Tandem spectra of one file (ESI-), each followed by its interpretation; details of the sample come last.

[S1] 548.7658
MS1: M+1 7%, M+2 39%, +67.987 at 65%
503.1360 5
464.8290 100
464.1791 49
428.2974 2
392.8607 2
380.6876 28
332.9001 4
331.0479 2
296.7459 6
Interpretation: Reads as inorganic or metal-containing ion. Retention 667 s. CE 35.

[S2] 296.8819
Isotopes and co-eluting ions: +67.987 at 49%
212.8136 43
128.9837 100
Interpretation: Reads as inorganic or metal-containing ion. Retention 667 s. CE 35.

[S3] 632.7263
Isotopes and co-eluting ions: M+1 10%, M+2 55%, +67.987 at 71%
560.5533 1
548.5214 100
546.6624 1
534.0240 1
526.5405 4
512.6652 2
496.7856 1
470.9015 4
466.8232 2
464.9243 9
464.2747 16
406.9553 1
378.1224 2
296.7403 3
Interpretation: Reads as inorganic or metal-containing ion. Retention 669 s. CE 35.

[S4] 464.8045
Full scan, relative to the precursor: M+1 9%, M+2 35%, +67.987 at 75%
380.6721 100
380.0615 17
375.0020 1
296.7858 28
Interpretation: Reads as inorganic or metal-containing ion. Retention 669 s. CE 35.

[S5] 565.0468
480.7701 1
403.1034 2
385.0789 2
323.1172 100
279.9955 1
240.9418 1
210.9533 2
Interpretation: Tentative composition C15H23N2O17P2-. This scan alone may not settle the call. Retention 672 s. CE 35.

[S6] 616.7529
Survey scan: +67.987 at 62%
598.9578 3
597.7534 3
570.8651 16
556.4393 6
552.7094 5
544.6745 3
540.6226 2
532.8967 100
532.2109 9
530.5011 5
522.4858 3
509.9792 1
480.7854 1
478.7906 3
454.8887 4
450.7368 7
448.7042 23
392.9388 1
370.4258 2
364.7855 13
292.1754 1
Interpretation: Reads as inorganic or metal-containing ion. Retention 674 s. CE 35.

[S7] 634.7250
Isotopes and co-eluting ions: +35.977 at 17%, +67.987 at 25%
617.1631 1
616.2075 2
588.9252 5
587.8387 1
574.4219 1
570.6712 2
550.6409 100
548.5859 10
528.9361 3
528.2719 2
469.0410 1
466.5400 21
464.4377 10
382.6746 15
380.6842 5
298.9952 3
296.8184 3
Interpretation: Reads as inorganic or metal-containing ion. Retention 676 s. CE 35.

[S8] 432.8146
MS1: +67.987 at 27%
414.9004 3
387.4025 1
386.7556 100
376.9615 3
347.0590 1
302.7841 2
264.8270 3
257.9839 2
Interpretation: Reads as inorganic or metal-containing ion. Retention 678 s. CE 35.

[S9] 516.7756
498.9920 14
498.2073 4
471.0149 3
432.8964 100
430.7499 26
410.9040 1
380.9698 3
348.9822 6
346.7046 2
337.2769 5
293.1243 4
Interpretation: Reads as inorganic or metal-containing ion. The spectrum may be mixed. Retention 679 s. CE 35.

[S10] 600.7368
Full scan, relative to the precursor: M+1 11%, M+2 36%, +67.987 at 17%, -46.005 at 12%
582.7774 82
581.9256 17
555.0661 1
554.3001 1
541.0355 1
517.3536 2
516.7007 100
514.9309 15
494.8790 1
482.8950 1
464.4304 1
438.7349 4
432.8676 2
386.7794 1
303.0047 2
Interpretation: Reads as inorganic or metal-containing ion. Retention 680 s. CE 35.

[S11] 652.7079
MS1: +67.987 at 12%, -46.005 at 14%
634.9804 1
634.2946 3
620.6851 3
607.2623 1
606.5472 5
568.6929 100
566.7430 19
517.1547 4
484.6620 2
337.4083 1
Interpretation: Reads as inorganic or metal-containing ion. Retention 680 s. CE 35.

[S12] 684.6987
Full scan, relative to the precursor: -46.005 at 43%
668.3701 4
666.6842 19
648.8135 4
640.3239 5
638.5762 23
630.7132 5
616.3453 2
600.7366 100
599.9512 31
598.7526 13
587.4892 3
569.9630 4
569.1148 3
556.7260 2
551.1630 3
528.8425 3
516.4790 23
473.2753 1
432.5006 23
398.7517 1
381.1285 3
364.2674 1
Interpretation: Reads as inorganic or metal-containing ion. Retention 682 s. CE 35.

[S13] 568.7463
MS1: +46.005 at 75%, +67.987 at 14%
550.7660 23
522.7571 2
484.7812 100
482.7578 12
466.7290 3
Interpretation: Reads as inorganic or metal-containing ion. Retention 683 s. CE 35.

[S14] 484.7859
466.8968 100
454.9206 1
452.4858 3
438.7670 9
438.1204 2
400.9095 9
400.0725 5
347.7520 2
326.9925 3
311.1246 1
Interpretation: Reads as inorganic or metal-containing ion. Retention 685 s. CE 35.

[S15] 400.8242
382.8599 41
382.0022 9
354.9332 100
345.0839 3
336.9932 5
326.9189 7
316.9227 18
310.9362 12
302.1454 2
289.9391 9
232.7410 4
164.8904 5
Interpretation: Reads as inorganic or metal-containing ion. Retention 686 s. CE 35.

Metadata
Listed for the study as a whole: Petroselinum crispum, blank sample
Acquired on: LTQ-FT (Thermo Fisher Scientific)
Sample metadata: cultivar: Paramount; treatment: cultivation shelf grown, 34S labeled; organism: Petroselinum crispum; tissue: root
Project: LC-MS analysis of parsley
